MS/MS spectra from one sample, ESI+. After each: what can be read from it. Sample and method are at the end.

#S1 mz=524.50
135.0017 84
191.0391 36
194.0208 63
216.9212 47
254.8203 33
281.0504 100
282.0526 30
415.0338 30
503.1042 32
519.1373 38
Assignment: Likely siloxane background ion. This scan alone may not settle the call. Eluted at 131 s.

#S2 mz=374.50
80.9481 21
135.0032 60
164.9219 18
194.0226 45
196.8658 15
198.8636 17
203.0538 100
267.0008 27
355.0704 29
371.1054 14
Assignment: Likely siloxane background ion. This scan alone may not settle the call. Eluted at 132 s.

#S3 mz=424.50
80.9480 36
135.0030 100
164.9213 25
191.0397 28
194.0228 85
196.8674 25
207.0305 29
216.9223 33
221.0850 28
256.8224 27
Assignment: Likely siloxane background ion. This scan alone may not settle the call. Eluted at 131 s.

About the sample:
Source: Homo sapiens
Acquired on: TripleTOF 5600+
Clinical group: NASH with hepatocellular carcinoma
Method: SWATH positive mode
Material: serum
Project: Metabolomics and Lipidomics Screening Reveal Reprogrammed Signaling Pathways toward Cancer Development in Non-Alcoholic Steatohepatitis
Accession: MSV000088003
